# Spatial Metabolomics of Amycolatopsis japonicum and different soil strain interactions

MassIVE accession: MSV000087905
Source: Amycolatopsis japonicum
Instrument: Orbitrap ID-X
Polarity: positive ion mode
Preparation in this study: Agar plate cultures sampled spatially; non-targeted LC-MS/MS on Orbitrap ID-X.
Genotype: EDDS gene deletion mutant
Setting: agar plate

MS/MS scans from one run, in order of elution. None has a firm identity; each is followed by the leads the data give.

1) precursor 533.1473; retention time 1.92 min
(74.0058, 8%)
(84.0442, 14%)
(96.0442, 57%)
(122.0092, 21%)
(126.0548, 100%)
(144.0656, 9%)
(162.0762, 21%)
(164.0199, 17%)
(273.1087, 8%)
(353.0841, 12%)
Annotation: Likely formula C18H32N2O12S2 ([M+H]+, ion C18H33N2O12S2+). Confidence 0.89.
Possible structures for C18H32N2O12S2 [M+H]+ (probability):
CSSCC(NC(C)=O)C(=O)NC1C(OC2C(O)C(O)C(O)C(O)C2O)OC(CO)C(O)C1O (in silico) 19%
none of these 81%
Fragment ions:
353.0841 C12H21N2O6S2+
164.0199 C5H10NOS2+
162.0762 C6H12NO4+
144.0656 C6H10NO3+
126.0548 C6H8NO2+
96.0442 C5H6NO+
84.0442 C4H6NO+
74.0058 C2H4NS+

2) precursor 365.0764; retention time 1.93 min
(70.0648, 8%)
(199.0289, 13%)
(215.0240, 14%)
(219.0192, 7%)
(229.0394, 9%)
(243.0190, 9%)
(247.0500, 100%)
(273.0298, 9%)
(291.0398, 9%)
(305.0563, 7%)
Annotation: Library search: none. Tentative formulas, best first: C11H17N4O8S+ (score 0.15, explains 93%). By mass alone: 70.0648 C4H8N+.

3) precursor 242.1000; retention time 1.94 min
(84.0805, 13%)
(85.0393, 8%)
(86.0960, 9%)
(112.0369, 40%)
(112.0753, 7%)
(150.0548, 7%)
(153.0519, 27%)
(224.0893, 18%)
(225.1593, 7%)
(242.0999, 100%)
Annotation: [M+Na]+ of C9H17NO5, probably pantothenic acid, CC(C)(CO)C(O)C(=O)NCCC(=O)O. Class: Organooxygen compounds. Confidence 0.74.
Possible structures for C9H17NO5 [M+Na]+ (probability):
pantothenic acid, CC(C)(CO)C(O)C(=O)NCCC(=O)O 74%
3-[(2,4-dihydroxy-4-methylpentanoyl)amino]propanoic acid, CC(C)(O)CC(O)C(=O)NCCC(=O)O 6%
CC(C)(CO)C(O)C(=O)OCCC(N)=O 5%
none of these 15%
Fragment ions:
242.0999 precursor
224.0893 C9H15NNaO4+ loss of H2O
153.0519 C6H10NaO3+ loss of C3H7NO2
150.0548 C8H8NO2+ loss of CH9NaO3
112.0753 C6H10NO+
112.0369 C3H7NNaO2+
86.0960 C5H12N+
84.0805 C5H10N+

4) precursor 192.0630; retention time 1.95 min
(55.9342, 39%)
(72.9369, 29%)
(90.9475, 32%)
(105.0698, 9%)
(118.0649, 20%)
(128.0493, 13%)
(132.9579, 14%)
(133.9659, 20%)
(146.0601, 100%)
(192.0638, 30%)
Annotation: Likely formula C10H9NO3 ([M+H]+, ion C10H10NO3+).

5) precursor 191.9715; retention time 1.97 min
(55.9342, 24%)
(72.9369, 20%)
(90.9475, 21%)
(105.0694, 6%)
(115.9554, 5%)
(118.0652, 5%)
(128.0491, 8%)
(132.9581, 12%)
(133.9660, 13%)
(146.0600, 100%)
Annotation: Likely inorganic or metal-containing ion. Confidence 0.80.

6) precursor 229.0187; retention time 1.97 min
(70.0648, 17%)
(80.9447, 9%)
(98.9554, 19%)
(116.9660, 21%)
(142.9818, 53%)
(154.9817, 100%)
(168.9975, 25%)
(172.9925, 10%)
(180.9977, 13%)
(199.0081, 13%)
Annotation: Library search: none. No formula scored well. Neutral losses: CH2O to 199.0081, C2H4O2 to 168.9975.

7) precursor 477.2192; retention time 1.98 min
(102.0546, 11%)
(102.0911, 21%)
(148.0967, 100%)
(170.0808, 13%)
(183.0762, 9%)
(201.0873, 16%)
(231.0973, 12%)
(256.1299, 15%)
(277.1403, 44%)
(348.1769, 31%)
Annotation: Likely formula C19H32N4O10 ([M+H]+, ion C19H33N4O10+). Class: Polypeptides. A better scan would help confirm this. Confidence 0.87.
Fragment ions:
348.1769 C14H26N3O7+
256.1299 C13H20O5+•
231.0973 C9H15N2O5+
201.0873 C8H13N2O4+
183.0762 C8H11N2O3+
170.0808 C8H12NO3+
148.0967 C6H14NO3+
102.0911 C5H12NO+
102.0546 C4H8NO2+

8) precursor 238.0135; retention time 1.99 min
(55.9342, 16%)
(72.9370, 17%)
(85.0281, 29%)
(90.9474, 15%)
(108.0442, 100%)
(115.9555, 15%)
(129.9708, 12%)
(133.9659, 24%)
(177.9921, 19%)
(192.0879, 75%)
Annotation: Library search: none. No formula scored well. Neutral losses: C2H4O2 to 177.9921. By mass alone: 85.0281 C4H5O2+.

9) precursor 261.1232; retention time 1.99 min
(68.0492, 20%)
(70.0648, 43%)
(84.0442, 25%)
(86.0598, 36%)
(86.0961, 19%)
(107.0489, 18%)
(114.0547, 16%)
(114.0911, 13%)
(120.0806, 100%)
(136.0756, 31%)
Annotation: [M+H]+ of C14H16N2O3; probably cyclo(tyrosyl-prolyl), O=C1NC(Cc2ccc(O)cc2)C(=O)N2CCCC12 or a near isomer. Class: Carboxylic acids and derivatives. Confidence 0.72.
Possible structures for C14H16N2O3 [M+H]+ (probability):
cyclo(Phe-4-Hyp), O=C1C(Cc2ccccc2)N=C(O)C2CC(O)CN12 28%
cyclo(tyrosyl-prolyl), O=C1NC(Cc2ccc(O)cc2)C(=O)N2CCCC12 25%
cyclo(-L-Phe-D-6-Hyp), O=C1C(Cc2ccccc2)N=C(O)C2(O)CCCN12 12%
none of these 35%
Fragment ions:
136.0756 C8H10NO+
120.0806 C8H10N+
114.0911 C6H12NO+
114.0547 C5H8NO2+
107.0489 C7H7O+
86.0961 C5H12N+
86.0598 C4H8NO+
84.0442 C4H6NO+
70.0648 C4H8N+
68.0492 C4H6N+

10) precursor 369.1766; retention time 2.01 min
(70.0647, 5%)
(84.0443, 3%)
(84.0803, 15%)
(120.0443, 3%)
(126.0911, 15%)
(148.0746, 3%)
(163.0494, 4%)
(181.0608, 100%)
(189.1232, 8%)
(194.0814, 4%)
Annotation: Tentative composition C16H25N4O6+. Another ion of the same compound would help confirm this. Confidence 0.88.
Fragment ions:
189.1232 C8H17N2O3+
181.0608 C8H9N2O3+
126.0911 C7H12NO+
84.0803 C5H10N+
70.0647 C4H8N+

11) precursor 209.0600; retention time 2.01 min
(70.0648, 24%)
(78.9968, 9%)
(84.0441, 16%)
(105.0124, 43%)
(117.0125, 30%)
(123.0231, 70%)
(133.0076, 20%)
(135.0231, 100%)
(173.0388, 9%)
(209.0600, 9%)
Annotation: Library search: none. No formula scored well. By mass alone: 84.0441 C4H6NO+, 70.0648 C4H8N+. Commonly read as 84.0441 (glutamate or glutamine fragment), 70.0648 (proline immonium), though other structures fit.

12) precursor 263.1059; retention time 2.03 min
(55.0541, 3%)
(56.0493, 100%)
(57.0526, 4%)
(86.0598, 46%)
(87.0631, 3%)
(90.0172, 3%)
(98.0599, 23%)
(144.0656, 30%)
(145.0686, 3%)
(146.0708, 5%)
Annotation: [M+H]+ of C10H18N2O4S; best candidate, uncertain: 2-acetamido-4-(2-acetamidoethylsulfanyl)butanoic acid, CC(=O)NCCSCCC(NC(C)=O)C(=O)O. Class: Carboxylic acids and derivatives. Confidence 0.69.
Possible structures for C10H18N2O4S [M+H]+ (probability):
2-acetamido-4-(2-acetamidoethylsulfanyl)butanoic acid, CC(=O)NCCSCCC(NC(C)=O)C(=O)O 69%
none of these 31%
Fragment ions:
144.0656 C6H10NO3+
98.0599 C5H8NO+
86.0598 C4H8NO+
56.0493 C3H6N+

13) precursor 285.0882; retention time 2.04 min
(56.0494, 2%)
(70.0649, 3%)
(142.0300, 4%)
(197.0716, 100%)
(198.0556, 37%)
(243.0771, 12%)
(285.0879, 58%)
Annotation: [M+Na]+ of C10H18N2O4S; best candidate, uncertain: 2-acetamido-4-(2-acetamidoethylsulfanyl)butanoic acid, CC(=O)NCCSCCC(NC(C)=O)C(=O)O. Class: Carboxylic acids and derivatives. Another ion of the same compound would help confirm this. Confidence 0.65.
Fragment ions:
285.0879 precursor
243.0771 C8H16N2NaO3S+ loss of C2H2O
198.0556 C7H13NNaO2S+ loss of C3H5NO2
197.0716 C7H14N2NaOS+ loss of C3H4O3

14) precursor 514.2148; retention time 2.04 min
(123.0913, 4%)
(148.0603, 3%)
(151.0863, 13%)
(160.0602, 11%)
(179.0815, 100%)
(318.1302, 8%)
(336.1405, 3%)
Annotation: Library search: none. Tentative formulas, best first: C21H32N5O10+ (score 0.26, explains 100%). By mass alone: 160.0602 C6H10NO4+, 151.0863 C8H11N2O+.

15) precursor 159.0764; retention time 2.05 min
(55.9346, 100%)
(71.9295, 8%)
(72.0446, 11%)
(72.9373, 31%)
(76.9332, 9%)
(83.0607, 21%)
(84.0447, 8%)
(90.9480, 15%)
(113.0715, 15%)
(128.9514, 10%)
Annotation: Tentative composition C6H11N2O3+. Much of the strong signal is not assigned to this ion.

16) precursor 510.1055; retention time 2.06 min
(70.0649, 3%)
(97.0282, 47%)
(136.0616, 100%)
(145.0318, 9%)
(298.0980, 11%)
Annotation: Likely formula C16H24N5O10PS ([M+H]+, ion C16H25N5O10PS+). Class: Purine nucleotides. Confidence 0.83.
Possible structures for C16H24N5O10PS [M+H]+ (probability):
CSCC1OC(n2cnc3c(=N)n(C4OC(COP(=O)(O)O)C(O)C4O)cnc32)C(O)C1O (in silico) 11%
none of these 89%
Fragment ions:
145.0318 C6H9O2S+
136.0616 C5H6N5+
97.0282 C5H5O2+

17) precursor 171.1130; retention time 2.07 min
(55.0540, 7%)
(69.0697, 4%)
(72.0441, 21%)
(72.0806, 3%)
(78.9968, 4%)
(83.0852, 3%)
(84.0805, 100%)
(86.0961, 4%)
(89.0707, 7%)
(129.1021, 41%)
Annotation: Likely formula C8H14N2O2 ([M+H]+, ion C8H15N2O2+). Confidence 0.82.
Fragment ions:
129.1021 C6H13N2O+ loss of C2H2O
89.0707 C3H9N2O+ loss of C5H6O
86.0961 C5H12N+ loss of C3H3NO2
84.0805 C5H10N+ loss of C3H5NO2
72.0441 C3H6NO+ loss of C5H9NO
55.0540 C4H7+

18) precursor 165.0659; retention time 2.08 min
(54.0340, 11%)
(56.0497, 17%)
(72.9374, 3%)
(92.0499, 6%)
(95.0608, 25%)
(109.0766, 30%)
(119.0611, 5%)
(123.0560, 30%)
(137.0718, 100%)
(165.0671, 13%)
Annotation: Ion formula C8H9N2O2+; adduct and structure open. Another ion of the same compound would help confirm this. Confidence 0.97.
Fragment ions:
165.0671 precursor
123.0560 C6H7N2O+ loss of C2H2O
119.0611 C7H7N2+ loss of CH2O2
109.0766 C6H9N2+ loss of C2O2
95.0608 C5H7N2+ loss of C3H2O2
92.0499 C6H6N+ loss of C2H3NO2
56.0497 C3H6N+
54.0340 C3H4N+

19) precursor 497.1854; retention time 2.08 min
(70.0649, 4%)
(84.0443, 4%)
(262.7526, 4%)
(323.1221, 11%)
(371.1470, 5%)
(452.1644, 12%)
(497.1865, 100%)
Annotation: Likely formula C19H30N4O10 ([M+Na]+, ion C19H30N4NaO10+). Class: Carboxylic acids and derivatives. Another ion of the same compound would help confirm this. Confidence 0.83.
Fragment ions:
497.1865 precursor
452.1644 C18H27N3NaO9+ loss of CH3NO
84.0443 C4H6NO+
70.0649 C4H8N+

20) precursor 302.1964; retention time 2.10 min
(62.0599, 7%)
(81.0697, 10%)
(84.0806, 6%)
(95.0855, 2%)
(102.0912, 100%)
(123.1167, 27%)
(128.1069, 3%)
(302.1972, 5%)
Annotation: [M+H]+ of C15H27NO5; best candidate, uncertain: CC1(C)CC(OC(=O)CCC(=O)O)CC(C)(C)N1CCO. Confidence 0.65.
Possible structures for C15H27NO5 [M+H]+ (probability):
CC1(C)CC(OC(=O)CCC(=O)O)CC(C)(C)N1CCO 65%
CC1(C)CC(O)CC(C)(C)N1CCOC(=O)CCC(=O)O 5%
CCON1C(C)(C)CC(OC(=O)CCC(=O)O)CC1(C)C 4%
CC(O)N1C(C)(C)CC(OC(=O)CCC(=O)O)CC1(C)C 3%
none of these 23%
Fragment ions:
302.1972 precursor
123.1167 C9H15+
102.0912 C5H12NO+
84.0806 C5H10N+
81.0697 C6H9+
62.0599 C2H8NO+

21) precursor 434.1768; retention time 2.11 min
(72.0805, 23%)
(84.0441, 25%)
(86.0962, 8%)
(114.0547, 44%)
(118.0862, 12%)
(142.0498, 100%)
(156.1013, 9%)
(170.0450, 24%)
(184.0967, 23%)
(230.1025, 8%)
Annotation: Tentative composition C17H28N3O10+. Confidence 0.51.
Fragment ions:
230.1025 C10H16NO5+
184.0967 C9H14NO3+
170.0450 C7H8NO4+
156.1013 C8H14NO2+
142.0498 C6H8NO3+
118.0862 C5H12NO2+
114.0547 C5H8NO2+
86.0962 C5H12N+
84.0441 C4H6NO+
72.0805 C4H10N+

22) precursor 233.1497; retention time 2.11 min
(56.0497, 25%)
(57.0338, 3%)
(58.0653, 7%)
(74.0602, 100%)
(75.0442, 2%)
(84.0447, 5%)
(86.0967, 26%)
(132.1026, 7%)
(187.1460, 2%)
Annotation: Likely formula C10H20N2O4 ([M+H]+, ion C10H21N2O4+). Confidence 0.99.
Possible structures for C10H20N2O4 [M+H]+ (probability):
Threonylleucine, CC(C)CC(NC(=O)C(N)C(C)O)C(=O)O 30%
Thr-Ile, CCC(C)C(NC(=O)C(N)C(C)O)C(=O)O 10%
none of these 60%
Fragment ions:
132.1026 C6H14NO2+
86.0967 C5H12N+
84.0447 C4H6NO+
74.0602 C3H8NO+
58.0653 C3H8N+
56.0497 C3H6N+

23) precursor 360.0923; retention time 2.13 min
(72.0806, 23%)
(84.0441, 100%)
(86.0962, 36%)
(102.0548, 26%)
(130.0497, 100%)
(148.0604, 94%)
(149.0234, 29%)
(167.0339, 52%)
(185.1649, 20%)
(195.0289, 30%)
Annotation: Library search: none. Tentative formulas, best first: C14H18NO10+ (score 0.87, explains 90%). Assuming C14H18NO10+: main product ions: 195.0289 C9H7O5+, 167.0339 C8H7O4+, 149.0234 C8H5O3+, 148.0604 C5H10NO4+, 130.0497 C5H8NO3+, 102.0548 C4H8NO2+, 86.0962 C5H12N+, 84.0441 C4H6NO+, 72.0806 C4H10N+.

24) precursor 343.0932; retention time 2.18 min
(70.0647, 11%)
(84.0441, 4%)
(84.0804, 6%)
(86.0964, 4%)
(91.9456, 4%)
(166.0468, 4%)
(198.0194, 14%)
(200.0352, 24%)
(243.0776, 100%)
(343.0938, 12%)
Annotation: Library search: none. No formula scored well. By mass alone: 84.0804 C5H10N+, 70.0647 C4H8N+.

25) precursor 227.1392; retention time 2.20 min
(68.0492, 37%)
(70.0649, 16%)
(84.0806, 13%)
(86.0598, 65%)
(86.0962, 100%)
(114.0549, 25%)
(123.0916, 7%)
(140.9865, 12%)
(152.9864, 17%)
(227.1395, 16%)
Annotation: Tentatively cyclo(L-Leu-L-4-Hyp), CC(C)CC1NC(=O)C2CC(O)CN2C1=O or a related isomer (C11H18N2O3, [M+H]+). Confidence 0.69.
Possible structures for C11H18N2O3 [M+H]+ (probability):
cyclo(L-Leu-L-4-Hyp), CC(C)CC1NC(=O)C2CC(O)CN2C1=O 41%
CC(C)CC1NC(=O)C2C(O)CCN2C1=O 26%
CCC(C)C1NC(=O)C2C(O)CCN2C1=O 5%
CCC(C)C1NC(=O)C2CCC(O)N2C1=O 4%
CC(C)CC1N=C(O)C2CCC(O)N2C1=O 3%
none of these 21%
Fragment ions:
227.1395 precursor
123.0916 C7H11N2+
114.0549 C5H8NO2+
86.0962 C5H12N+
86.0598 C4H8NO+
84.0806 C5H10N+
70.0649 C4H8N+
68.0492 C4H6N+

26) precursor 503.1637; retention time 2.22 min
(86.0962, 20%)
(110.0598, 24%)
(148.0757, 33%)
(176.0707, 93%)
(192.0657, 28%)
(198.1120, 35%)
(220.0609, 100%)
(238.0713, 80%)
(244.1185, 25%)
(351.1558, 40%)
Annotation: Tentative composition C17H32N2O13P+. Confidence 0.70.
Possible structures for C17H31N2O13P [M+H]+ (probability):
CC(C)CC(NC(=O)CCC(NCC(=O)C(O)C(O)C(O)COP(=O)(O)O)C(=O)O)C(=O)O (in silico) 8%
CCC(C)C(NC(=O)CCC(NCC(=O)C(O)C(O)C(O)COP(=O)(O)O)C(=O)O)C(=O)O (in silico) 4%
none of these 88%
Fragment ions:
351.1558 C15H28O7P+
244.1185 C11H18NO5+
238.0713 C11H12NO5+
220.0609 C11H10NO4+
198.1120 C10H16NO3+
192.0657 C10H10NO3+
176.0707 C10H10NO2+
148.0757 C9H10NO+
110.0598 C6H8NO+
86.0962 C5H12N+

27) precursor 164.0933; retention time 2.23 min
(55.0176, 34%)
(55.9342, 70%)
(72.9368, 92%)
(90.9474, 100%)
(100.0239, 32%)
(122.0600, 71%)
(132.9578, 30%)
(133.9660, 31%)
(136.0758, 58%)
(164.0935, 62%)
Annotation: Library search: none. No formula scored well. By mass alone: 136.0758 C8H10NO+, 122.0600 C7H8NO+. Commonly read as 136.0758 (tyrosine immonium), though other structures fit.

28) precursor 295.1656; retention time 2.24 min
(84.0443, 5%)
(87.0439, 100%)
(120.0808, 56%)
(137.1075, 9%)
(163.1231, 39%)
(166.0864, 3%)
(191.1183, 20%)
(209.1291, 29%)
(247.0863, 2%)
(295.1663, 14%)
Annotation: Tentative composition C15H23N2O4+. Confidence 0.80.
Fragment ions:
295.1663 precursor
209.1291 C11H17N2O2+ loss of C4H6O2
191.1183 C11H15N2O+
163.1231 C10H15N2+
137.1075 C8H13N2+
120.0808 C8H10N+
87.0439 C4H7O2+
84.0443 C4H6NO+

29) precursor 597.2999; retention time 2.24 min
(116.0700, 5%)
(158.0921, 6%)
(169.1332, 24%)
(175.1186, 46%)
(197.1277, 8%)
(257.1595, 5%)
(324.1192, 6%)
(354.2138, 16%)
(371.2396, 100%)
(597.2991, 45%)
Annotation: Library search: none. No formula scored well. By mass alone: 169.1332 C9H17N2O+, 158.0921 C6H12N3O2+, 116.0700 C5H10NO2+.

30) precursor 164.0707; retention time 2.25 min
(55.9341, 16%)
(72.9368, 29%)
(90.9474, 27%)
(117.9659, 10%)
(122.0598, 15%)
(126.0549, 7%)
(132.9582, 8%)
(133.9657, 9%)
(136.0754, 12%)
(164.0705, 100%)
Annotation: Ion formula C9H10NO2+; adduct and structure open. A better scan would help confirm this.

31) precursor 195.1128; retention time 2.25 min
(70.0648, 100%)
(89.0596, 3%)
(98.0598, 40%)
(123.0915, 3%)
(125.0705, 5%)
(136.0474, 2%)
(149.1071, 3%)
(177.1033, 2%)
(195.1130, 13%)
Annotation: Tentatively O=C1C2CCCN2C(=O)C2CCCN12 or a related isomer (C10H14N2O2, [M+H]+). Class: Carboxylic acids and derivatives. Confidence 0.61.
Possible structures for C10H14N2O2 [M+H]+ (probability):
O=C1C2CCCN2C(=O)C2CCCN12 61%
C=CCC1NC(=O)C2CCCN2C1=O 4%
none of these 35%
Fragment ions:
195.1130 precursor
125.0705 C6H9N2O+ loss of C4H6O
98.0598 C5H8NO+ loss of C5H7NO
70.0648 C4H8N+

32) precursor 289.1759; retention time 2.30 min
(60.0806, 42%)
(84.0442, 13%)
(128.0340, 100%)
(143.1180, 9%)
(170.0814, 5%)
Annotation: Tentative composition C13H25N2O5+. Confidence 0.57.
Fragment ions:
170.0814 C8H12NO3+
143.1180 C7H15N2O+
128.0340 C5H6NO3+
84.0442 C4H6NO+
60.0806 C3H10N+

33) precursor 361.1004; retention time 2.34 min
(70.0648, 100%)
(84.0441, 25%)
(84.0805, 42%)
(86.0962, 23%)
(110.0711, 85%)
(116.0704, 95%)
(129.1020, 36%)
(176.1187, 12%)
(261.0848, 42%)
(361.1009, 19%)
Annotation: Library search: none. No formula scored well. By mass alone: 129.1020 C6H13N2O+, 116.0704 C5H10NO2+, 110.0711 C5H8N3+, 86.0962 C5H12N+, 84.0805 C5H10N+, 84.0441 C4H6NO+, 70.0648 C4H8N+. Commonly read as 110.0711 (histidine immonium), 86.0962 (leucine or isoleucine immonium), 84.0805 (lysine or pipecolate immonium), though other structures fit.

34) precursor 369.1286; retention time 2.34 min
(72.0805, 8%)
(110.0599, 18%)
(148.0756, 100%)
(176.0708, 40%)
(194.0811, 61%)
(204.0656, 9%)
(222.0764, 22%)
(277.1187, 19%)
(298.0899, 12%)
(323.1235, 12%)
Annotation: Tentative composition C16H21N2O8+. Confidence 0.51.
Fragment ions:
323.1235 C15H19N2O6+ loss of CH2O2
277.1187 C14H17N2O4+ loss of C2H4O4
222.0764 C11H12NO4+
204.0656 C11H10NO3+
194.0811 C10H12NO3+
176.0708 C10H10NO2+
148.0756 C9H10NO+
110.0599 C6H8NO+
72.0805 C4H10N+
